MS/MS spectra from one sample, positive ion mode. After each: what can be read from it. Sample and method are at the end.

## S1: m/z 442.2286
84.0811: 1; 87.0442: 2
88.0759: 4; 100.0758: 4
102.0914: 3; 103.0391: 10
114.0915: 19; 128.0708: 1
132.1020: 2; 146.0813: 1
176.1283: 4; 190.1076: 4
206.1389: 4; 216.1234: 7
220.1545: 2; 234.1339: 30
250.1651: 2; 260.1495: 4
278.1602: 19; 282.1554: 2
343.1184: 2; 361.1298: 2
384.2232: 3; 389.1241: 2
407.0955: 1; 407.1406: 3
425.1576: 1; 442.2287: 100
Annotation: Tentative composition C18H36NO11+. This ion alone may not settle the call. Estimated probability 0.55. Eluted at 182 s.
Peak formulas, by exact mass: m/z 442.2287 precursor; m/z 384.2232 C16H34NO9+ (loss of C2H2O2); m/z 282.1554 C11H24NO7+ (loss of C7H12O4); m/z 278.1602 C12H24NO6+ (loss of C6H12O5); m/z 260.1495 C12H22NO5+ (loss of C6H14O6); m/z 250.1651 C11H24NO5+ (loss of C7H12O6); m/z 234.1339 C10H20NO5+; m/z 220.1545 C10H22NO4+; m/z 216.1234 C10H18NO4+; m/z 206.1389 C9H20NO4+; m/z 190.1076 C8H16NO4+; m/z 176.1283 C8H18NO3+; m/z 146.0813 C6H12NO3+; m/z 132.1020 C6H14NO2+; m/z 128.0708 C6H10NO2+; m/z 114.0915 C6H12NO+; m/z 103.0391 C4H7O3+; m/z 102.0914 C5H12NO+; m/z 100.0758 C5H10NO+; m/z 88.0759 C4H10NO+; m/z 87.0442 C4H7O2+; m/z 84.0811 C5H10N+

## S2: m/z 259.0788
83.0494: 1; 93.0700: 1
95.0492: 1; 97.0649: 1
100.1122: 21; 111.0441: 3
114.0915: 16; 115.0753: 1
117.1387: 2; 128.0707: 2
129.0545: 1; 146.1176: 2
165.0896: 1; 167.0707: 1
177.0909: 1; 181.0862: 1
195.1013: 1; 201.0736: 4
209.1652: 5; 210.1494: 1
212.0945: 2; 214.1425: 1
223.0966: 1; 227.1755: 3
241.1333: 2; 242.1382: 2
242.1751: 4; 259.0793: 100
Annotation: By mass alone: 129.0545 C6H9O3+, 128.0707 C6H10NO2+, 115.0753 C6H11O2+, 97.0649 C6H9O+, 95.0492 C6H7O+, 93.0700 C7H9+. No confident formula. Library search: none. Eluted at 185 s.

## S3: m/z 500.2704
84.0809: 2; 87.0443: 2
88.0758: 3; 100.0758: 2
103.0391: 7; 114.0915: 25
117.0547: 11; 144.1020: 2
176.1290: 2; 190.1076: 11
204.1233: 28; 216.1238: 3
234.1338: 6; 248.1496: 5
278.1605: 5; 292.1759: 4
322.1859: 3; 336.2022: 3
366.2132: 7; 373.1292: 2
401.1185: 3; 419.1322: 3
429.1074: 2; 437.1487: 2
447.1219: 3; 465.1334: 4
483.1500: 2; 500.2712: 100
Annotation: Ranked ion formulas (unconfirmed): C21H42NO12+, score 0.56. If C21H42NO12+: assigned ions: 366.2132 C16H32NO8+, 336.2022 C15H30NO7+, 322.1859 C14H28NO7+, 292.1759 C13H26NO6+, 278.1605 C12H24NO6+, 248.1496 C11H22NO5+, 234.1338 C10H20NO5+, 216.1238 C10H18NO4+, 204.1233 C9H18NO4+, 190.1076 C8H16NO4+, 176.1290 C8H18NO3+, 117.0547 C5H9O3+, 103.0391 C4H7O3+, 87.0443 C4H7O2+. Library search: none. Eluted at 225 s.

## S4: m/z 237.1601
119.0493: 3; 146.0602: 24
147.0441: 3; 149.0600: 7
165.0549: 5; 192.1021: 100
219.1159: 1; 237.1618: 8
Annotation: Tentative composition C13H21N2O2+. Estimated probability 0.85. Eluted at 63 s.
Peak formulas, by exact mass: m/z 237.1618 precursor; m/z 192.1021 C11H14NO2+ (loss of C2H7N); m/z 149.0600 C9H9O2+ (loss of C4H12N2)
Candidates for C13H20N2O2 [M+H]+, with the chance of each: 17% 3,5-bis[(dimethylamino)methyl]-4-hydroxybenzaldehyde, CN(C)Cc1cc(C=O)cc(CN(C)C)c1O; 3% 3,5-bis[(dimethylamino)methyl]-2-hydroxybenzaldehyde, CN(C)Cc1cc(C=O)c(O)c(CN(C)C)c1; 80% other

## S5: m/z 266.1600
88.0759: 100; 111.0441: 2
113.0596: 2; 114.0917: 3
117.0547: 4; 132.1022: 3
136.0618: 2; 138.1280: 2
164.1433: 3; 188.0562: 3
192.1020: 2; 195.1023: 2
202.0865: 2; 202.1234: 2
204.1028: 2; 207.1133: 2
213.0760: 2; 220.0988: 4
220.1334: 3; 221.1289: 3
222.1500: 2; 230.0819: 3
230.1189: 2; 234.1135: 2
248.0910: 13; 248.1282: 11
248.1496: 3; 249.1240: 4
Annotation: Ion C11H24NO6+, likely [M+H]+ of C11H23NO6; structure open. Estimated probability 0.73. Eluted at 112 s.
Peak formulas, by exact mass: m/z 88.0759 C4H10NO+ (loss of C7H14O5)

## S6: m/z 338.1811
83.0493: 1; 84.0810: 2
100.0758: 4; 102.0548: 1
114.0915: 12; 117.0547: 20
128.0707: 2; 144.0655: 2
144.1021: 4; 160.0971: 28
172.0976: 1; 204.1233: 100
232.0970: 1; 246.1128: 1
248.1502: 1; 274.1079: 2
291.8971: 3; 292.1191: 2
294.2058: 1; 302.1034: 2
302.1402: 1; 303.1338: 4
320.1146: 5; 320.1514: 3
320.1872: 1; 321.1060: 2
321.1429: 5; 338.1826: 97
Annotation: Tentative composition C14H28NO8+. Estimated probability 0.54. Eluted at 189 s.
Peak formulas, by exact mass: m/z 338.1826 precursor; m/z 204.1233 C9H18NO4+ (loss of C5H10O4); m/z 160.0971 C7H14NO3+ (loss of C7H14O5); m/z 117.0547 C5H9O3+; m/z 114.0915 C6H12NO+
Candidates for C14H27NO8 [M+H]+, with the chance of each: 12% O=C(O)CCOCCOCCNCCOCCOCCC(=O)O; 5% COC1OC(CCN2CC(O)C(O)C(CO)C2)C(O)C(O)C1O; 3% COC1OC(CCN2CC(O)C(O)C(O)C2C)C(O)C(O)C1O; 80% other

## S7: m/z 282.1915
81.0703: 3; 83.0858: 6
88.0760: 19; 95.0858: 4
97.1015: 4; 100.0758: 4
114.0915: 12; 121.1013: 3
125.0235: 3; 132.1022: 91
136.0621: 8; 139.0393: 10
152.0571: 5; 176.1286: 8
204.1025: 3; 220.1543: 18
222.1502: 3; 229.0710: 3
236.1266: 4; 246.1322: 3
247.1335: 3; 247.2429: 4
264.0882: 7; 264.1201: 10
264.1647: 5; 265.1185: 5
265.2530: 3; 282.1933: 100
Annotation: By mass alone: 136.0621 C5H6N5+, 132.1022 C6H14NO2+, 88.0760 C4H10NO+. Ranked ion formulas (unconfirmed): C12H28NO6+, score 0.40. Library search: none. Eluted at 66 s.

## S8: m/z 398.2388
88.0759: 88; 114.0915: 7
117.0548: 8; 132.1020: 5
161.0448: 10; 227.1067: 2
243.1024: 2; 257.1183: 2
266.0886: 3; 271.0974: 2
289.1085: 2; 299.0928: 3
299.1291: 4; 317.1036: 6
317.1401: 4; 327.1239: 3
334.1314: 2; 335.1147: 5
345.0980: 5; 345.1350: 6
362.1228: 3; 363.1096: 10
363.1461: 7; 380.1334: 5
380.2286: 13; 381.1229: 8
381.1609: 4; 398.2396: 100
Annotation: Tentative composition C17H36NO9+. Estimated probability 0.64. Eluted at 202 s.
Peak formulas, by exact mass: m/z 398.2396 precursor; m/z 380.2286 C17H34NO8+ (loss of H2O); m/z 161.0448 C6H9O5+; m/z 132.1020 C6H14NO2+; m/z 117.0548 C5H9O3+; m/z 114.0915 C6H12NO+; m/z 88.0759 C4H10NO+
Candidates for C17H35NO9 [M+H]+, with the chance of each: 32% NCCOCCOCCOCCOCCOCCOCCOCCC(=O)O; 17% COC(=O)COCCOCCOCCOCCOCCOCCOCCN; 3% CCCC(O)C(OC)OC(CNC)COC1OC(COC)C(O)C(O)C1O; 48% other

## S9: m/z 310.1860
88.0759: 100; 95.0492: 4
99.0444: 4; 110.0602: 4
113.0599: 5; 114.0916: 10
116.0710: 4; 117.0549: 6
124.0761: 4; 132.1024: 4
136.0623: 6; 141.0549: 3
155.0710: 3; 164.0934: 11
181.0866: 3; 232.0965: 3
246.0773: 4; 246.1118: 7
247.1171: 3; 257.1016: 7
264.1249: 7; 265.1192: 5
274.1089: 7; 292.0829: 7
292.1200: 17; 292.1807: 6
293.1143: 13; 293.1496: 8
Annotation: Tentative composition C13H28NO7+. Estimated probability 0.56. Eluted at 157 s.
Peak formulas, by exact mass: m/z 132.1024 C6H14NO2+ (loss of C7H14O5); m/z 117.0549 C5H9O3+ (loss of C8H19NO4); m/z 114.0916 C6H12NO+ (loss of C7H16O6); m/z 113.0599 C6H9O2+ (loss of C7H19NO5); m/z 95.0492 C6H7O+; m/z 88.0759 C4H10NO+

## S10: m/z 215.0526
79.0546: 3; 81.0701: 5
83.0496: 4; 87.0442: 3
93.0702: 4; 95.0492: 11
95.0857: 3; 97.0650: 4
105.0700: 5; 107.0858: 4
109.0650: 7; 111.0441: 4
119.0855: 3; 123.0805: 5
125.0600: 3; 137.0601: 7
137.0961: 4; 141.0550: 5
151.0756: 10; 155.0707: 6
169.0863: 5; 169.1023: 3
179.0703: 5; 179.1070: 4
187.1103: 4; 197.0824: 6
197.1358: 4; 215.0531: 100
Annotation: Composition C7H12NaO6+; not identified further. This ion alone may not settle the call. Eluted at 148 s.

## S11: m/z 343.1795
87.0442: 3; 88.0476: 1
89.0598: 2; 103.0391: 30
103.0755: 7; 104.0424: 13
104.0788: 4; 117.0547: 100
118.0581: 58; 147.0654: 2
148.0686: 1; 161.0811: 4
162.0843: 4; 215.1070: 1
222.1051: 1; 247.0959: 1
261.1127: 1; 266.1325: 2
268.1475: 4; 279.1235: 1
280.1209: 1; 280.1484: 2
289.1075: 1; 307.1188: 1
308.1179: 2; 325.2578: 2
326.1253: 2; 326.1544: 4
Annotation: Ion C13H28NO9+, likely [M+NH4]+ of C13H24O9; structure open. What was isolated is the M+1 isotope of that ion. Estimated probability 0.81. Eluted at 230 s.

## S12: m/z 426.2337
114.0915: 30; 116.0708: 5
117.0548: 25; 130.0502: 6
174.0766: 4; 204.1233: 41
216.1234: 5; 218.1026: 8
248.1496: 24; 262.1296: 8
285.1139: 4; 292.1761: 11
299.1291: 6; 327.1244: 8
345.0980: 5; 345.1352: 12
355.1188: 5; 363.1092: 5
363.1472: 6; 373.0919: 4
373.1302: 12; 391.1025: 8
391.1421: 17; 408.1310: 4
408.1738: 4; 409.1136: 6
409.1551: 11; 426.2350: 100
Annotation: Ion C18H36NO10+, likely [M+H]+ of C18H35NO10; structure open. Estimated probability 0.71. Eluted at 221 s.
Peak formulas, by exact mass: m/z 426.2350 precursor; m/z 292.1761 C13H26NO6+ (loss of C5H10O4); m/z 262.1296 C11H20NO6+ (loss of C7H16O4); m/z 248.1496 C11H22NO5+ (loss of C7H14O5); m/z 218.1026 C9H16NO5+; m/z 216.1234 C10H18NO4+; m/z 204.1233 C9H18NO4+; m/z 174.0766 C7H12NO4+; m/z 130.0502 C5H8NO3+; m/z 117.0548 C5H9O3+; m/z 116.0708 C5H10NO2+; m/z 114.0915 C6H12NO+
Candidates for C18H35NO10 [M+H]+, with the chance of each: 16% O=C(O)CCOCCOCCOCCNCCOCCOCCOCCC(=O)O; 84% other

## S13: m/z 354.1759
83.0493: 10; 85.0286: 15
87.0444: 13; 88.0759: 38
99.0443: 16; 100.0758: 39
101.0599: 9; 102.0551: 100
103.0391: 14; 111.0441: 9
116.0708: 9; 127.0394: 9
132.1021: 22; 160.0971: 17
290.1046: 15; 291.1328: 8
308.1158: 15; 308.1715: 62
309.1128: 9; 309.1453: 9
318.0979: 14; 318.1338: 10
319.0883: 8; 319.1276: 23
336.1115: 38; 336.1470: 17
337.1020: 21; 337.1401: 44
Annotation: Tentative composition C14H28NO9+. Estimated probability 0.52. Eluted at 146 s.
Peak formulas, by exact mass: m/z 308.1715 C13H26NO7+ (loss of CH2O2); m/z 160.0971 C7H14NO3+ (loss of C7H14O6); m/z 132.1021 C6H14NO2+; m/z 127.0394 C6H7O3+; m/z 116.0708 C5H10NO2+; m/z 111.0441 C6H7O2+; m/z 103.0391 C4H7O3+; m/z 102.0551 C4H8NO2+; m/z 101.0599 C5H9O2+; m/z 100.0758 C5H10NO+; m/z 99.0443 C5H7O2+; m/z 88.0759 C4H10NO+; m/z 87.0444 C4H7O2+; m/z 85.0286 C4H5O2+; m/z 83.0493 C5H7O+

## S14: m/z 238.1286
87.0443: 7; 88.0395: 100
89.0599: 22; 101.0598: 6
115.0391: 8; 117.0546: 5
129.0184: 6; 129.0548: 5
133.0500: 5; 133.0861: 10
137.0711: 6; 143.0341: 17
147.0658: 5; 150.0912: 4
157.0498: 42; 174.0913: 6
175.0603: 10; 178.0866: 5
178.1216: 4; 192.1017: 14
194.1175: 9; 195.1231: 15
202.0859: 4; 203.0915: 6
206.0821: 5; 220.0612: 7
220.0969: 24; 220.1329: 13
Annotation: Tentatively 2-[2-[2-(2-hydroxyethoxy)ethoxy]ethoxy]ethyl carbamate, NC(=O)OCCOCCOCCOCCO (C9H19NO6, [M+H]+). Likely class: Carboxylic acids and derivatives. This scan alone may not settle the call. Estimated probability 0.69. Eluted at 146 s.
Peak formulas, by exact mass: m/z 203.0915 C9H15O5+ (loss of H2O + NH3); m/z 195.1231 C8H19O5+ (loss of HNCO); m/z 175.0603 C7H11O5+ (loss of C2H9NO); m/z 157.0498 C7H9O4+ (loss of C2H11NO2); m/z 147.0658 C6H11O4+ (loss of C3H9NO2); m/z 143.0341 C6H7O4+ (loss of C3H13NO2); m/z 133.0861 C6H13O3+ (loss of C3H7NO3); m/z 133.0500 C5H9O4+ (loss of C4H11NO2); m/z 129.0548 C6H9O3+ (loss of C3H11NO3); m/z 129.0184 C5H5O4+ (loss of C4H15NO2); m/z 117.0546 C5H9O3+ (loss of C4H11NO3); m/z 115.0391 C5H7O3+ (loss of C4H13NO3); m/z 101.0598 C5H9O2+ (loss of C4H11NO4); m/z 89.0599 C4H9O2+ (loss of C5H11NO4); m/z 88.0395 C3H6NO2+ (loss of C6H14O4); m/z 87.0443 C4H7O2+ (loss of C5H13NO4)
Candidates for C9H19NO6 [M+H]+, with the chance of each: 69% 2-[2-[2-(2-hydroxyethoxy)ethoxy]ethoxy]ethyl carbamate, NC(=O)OCCOCCOCCOCCO; 31% other

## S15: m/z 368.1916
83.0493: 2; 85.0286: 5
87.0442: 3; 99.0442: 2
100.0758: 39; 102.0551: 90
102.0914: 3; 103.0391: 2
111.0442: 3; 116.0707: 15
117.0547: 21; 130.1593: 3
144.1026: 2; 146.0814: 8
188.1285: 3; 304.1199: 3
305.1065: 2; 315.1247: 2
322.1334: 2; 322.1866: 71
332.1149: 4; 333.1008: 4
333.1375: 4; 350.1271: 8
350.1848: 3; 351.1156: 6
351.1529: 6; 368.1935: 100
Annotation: Ion C15H30NO9+, likely [M+H]+ of C15H29NO9; structure open. This scan alone may not settle the call. Estimated probability 0.76. Eluted at 185 s.
Peak formulas, by exact mass: m/z 368.1935 precursor; m/z 322.1866 C14H28NO7+ (loss of CH2O2); m/z 146.0814 C6H12NO3+; m/z 117.0547 C5H9O3+; m/z 116.0707 C5H10NO2+; m/z 102.0551 C4H8NO2+; m/z 100.0758 C5H10NO+; m/z 85.0286 C4H5O2+

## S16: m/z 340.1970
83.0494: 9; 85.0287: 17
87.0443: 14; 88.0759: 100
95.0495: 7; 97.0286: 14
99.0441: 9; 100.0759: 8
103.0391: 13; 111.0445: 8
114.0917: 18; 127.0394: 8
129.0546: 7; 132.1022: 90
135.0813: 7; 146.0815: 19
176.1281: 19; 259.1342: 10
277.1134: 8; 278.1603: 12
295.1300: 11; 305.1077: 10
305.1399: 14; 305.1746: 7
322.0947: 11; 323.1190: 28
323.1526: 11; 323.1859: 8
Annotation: By mass alone: 146.0815 C6H12NO3+, 132.1022 C6H14NO2+, 129.0546 C6H9O3+, 127.0394 C6H7O3+, 114.0917 C6H12NO+, 111.0445 C6H7O2+, 103.0391 C4H7O3+, 100.0759 C5H10NO+, 99.0441 C5H7O2+, 97.0286 C5H5O2+, 95.0495 C6H7O+, 88.0759 C4H10NO+, 87.0443 C4H7O2+, 85.0287 C4H5O2+, 83.0494 C5H7O+. Ranked ion formulas (unconfirmed): C14H30NO8+, score 0.39. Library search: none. Eluted at 52 s.

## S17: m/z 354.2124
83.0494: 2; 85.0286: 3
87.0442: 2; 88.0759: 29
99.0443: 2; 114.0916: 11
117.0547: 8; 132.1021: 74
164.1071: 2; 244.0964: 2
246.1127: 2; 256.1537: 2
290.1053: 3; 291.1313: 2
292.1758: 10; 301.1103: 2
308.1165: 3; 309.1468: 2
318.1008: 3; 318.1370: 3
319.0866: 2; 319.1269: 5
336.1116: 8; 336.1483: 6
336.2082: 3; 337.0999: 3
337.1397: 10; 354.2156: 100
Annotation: Ranked ion formulas (unconfirmed): C15H32NO8+, score 0.51. If C15H32NO8+: peaks explained: 292.1758 C13H26NO6+, 117.0547 C5H9O3+. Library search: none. Eluted at 175 s.

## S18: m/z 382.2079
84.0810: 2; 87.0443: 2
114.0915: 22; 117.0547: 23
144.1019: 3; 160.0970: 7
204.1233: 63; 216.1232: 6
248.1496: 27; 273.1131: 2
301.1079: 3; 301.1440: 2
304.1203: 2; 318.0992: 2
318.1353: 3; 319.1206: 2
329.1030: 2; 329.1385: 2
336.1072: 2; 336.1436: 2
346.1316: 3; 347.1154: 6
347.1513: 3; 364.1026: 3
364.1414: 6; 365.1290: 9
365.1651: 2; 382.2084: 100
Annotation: Tentative composition C16H32NO9+. This ion alone may not settle the call. Estimated probability 0.78. Eluted at 211 s.
Peak formulas, by exact mass: m/z 382.2084 precursor; m/z 248.1496 C11H22NO5+ (loss of C5H10O4); m/z 216.1232 C10H18NO4+ (loss of C6H14O5); m/z 204.1233 C9H18NO4+ (loss of C7H14O5); m/z 160.0970 C7H14NO3+; m/z 144.1019 C7H14NO2+; m/z 117.0547 C5H9O3+; m/z 114.0915 C6H12NO+

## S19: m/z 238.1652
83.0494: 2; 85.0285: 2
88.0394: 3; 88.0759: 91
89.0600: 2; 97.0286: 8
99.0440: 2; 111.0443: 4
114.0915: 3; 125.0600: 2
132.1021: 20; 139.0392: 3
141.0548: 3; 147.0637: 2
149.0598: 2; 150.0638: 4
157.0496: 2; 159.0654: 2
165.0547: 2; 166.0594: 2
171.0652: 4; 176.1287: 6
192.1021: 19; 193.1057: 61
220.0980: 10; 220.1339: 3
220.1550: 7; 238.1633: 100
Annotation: By mass alone: 132.1021 C6H14NO2+, 88.0759 C4H10NO+. No confident formula. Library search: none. Eluted at 56 s.

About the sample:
Source given for the study: environmental samples
Mass spectrometer: Q Exactive
Preparation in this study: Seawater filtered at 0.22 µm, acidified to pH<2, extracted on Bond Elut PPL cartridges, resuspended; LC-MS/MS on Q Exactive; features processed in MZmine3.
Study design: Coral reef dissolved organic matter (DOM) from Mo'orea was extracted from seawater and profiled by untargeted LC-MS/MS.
Material: seawater DOM (PPL extract)
Setting: coral reef, Mo'orea
Method: Q Exactive LC-MS/MS, PPL extract
Title: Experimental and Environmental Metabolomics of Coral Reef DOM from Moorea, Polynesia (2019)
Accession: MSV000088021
